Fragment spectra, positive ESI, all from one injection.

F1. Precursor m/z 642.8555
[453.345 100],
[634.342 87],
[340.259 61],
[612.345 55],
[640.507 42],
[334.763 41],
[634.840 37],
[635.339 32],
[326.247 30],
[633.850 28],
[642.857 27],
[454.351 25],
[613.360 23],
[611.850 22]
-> Unknown. It comes off at 4.9 min.

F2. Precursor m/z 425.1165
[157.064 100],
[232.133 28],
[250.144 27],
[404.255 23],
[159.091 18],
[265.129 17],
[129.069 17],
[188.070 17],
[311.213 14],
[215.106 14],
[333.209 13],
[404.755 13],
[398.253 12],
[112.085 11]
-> Unknown. It comes off at 6.3 min.

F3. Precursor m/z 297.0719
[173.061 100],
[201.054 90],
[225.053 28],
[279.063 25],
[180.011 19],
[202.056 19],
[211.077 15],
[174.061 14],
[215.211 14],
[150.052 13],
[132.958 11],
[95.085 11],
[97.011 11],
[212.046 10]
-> Losses from the precursor: H2O to 279.063. Tentative formulas, best first: C9H17N2O7S+ (score 0.10, explains 73%). It comes off at 9.5 min.

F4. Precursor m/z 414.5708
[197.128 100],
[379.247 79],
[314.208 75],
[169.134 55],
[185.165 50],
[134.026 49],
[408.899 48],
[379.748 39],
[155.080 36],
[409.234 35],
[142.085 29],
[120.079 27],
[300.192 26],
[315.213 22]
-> Unassigned. It comes off at 4.3 min.

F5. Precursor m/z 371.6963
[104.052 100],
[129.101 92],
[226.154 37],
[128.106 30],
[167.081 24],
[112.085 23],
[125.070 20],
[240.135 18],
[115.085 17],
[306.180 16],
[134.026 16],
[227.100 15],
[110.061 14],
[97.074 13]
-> By mass alone: 115.085 C5H11N2O+. It comes off at 3.7 min.

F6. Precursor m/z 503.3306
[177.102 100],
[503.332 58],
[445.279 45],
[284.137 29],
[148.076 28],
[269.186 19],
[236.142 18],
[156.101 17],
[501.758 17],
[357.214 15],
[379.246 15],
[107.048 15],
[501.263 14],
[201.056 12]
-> Tentative formulas, best first: C25H47N2O8+ (score 0.08, explains 87%). It comes off at 5.3 min.

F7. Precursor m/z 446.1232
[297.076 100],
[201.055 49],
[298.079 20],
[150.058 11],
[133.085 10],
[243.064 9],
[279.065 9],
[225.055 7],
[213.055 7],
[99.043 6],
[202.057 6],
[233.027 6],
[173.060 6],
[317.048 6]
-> Tentative formulas, best first: C22H24NO7S+ (score 0.28, explains 96%). It comes off at 5.6 min.

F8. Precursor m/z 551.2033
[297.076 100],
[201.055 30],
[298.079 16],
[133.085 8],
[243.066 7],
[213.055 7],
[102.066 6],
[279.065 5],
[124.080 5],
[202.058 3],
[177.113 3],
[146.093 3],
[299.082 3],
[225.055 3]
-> Tentative formulas, best first: C34H31O7+ (score 0.26, explains 92%). It comes off at 10.0 min.

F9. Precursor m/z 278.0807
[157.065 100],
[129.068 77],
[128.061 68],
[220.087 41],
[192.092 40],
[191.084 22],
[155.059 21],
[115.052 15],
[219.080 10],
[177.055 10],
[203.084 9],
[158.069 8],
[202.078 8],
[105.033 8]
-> Reads as calcium adduct ion (CaC13H18O4+). Confidence 0.57. It comes off at 6.0 min.

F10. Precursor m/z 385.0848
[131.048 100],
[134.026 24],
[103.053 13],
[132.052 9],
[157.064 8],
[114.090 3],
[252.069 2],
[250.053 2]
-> Tentative formulas, best first: C19H17N2O5S+ (score 0.09, explains 100%); C16H21N2O5S2+ (score 0.08, explains 100%). It comes off at 5.1 min.

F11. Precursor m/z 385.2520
[338.026 100],
[367.244 99] C17H31N6O3+,
[99.090 89] C5H11N2+,
[128.106 75] C7H14NO+,
[385.255 43] C17H33N6O4+ precursor,
[156.101 43] C8H14NO2+,
[325.223 40] C16H29N4O3+,
[170.129 37] C8H16N3O+,
[153.101 25] C8H13N2O+,
[368.247 20],
[100.074 18] C5H10NO+,
[227.139 17],
[141.113 16] C6H13N4+,
[98.082 15]
-> C17H33N6O4+; most likely C17H32N6O4 as [M+H]+. No structure assigned. Confidence 0.95. It comes off at 3.9 min.

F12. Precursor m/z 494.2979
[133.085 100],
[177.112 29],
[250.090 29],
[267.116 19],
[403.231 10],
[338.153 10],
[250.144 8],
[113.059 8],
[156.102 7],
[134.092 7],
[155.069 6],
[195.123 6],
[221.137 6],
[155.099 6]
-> Tentative formulas, best first: C29H40N3O4+ (score 0.17, explains 89%). It comes off at 6.0 min.

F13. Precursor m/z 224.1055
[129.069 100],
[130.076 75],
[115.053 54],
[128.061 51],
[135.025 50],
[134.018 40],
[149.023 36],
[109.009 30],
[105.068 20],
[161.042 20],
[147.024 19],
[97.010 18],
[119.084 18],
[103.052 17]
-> Tentative formulas, best first: C15H14NO+ (score 0.66, explains 40%). The first would be C15H13NO as [M+H]+. Under C15H14NO+: peaks explained: 129.069 C10H9+, 119.084 C9H11+, 115.053 C9H7+, 105.068 C8H9+. It comes off at 8.0 min.

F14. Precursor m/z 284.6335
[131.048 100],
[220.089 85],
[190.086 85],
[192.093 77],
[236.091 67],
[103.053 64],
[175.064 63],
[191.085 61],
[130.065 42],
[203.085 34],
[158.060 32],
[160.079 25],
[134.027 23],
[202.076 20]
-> Unassigned. It comes off at 1.9 min.

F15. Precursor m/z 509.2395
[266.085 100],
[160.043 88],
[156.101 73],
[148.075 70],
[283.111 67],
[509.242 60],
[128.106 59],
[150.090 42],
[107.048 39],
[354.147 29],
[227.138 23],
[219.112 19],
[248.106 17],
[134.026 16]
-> Tentative formulas, best first: C24H37N4O6S+ (score 0.12, explains 100%). It comes off at 5.2 min.

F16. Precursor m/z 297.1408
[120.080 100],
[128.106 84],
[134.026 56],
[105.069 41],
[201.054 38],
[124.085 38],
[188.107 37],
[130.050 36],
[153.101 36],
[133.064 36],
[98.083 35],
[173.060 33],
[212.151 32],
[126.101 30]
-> No annotation. It comes off at 3.8 min.

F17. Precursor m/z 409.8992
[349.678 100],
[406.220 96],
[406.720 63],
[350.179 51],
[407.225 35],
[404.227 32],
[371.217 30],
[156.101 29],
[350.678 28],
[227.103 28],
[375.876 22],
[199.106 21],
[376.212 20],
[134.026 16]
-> Not annotated. It comes off at 3.6 min.

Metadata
Organism or sample type: Photorhabdus or Xenorhabdus
MS platform: impact
Preparation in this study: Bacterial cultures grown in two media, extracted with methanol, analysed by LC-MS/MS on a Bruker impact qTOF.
Extract: methanol
Method: Bruker impact qTOF LC-MS/MS
Material: bacterial culture extract
Data set: PhotoXeno Thai screen
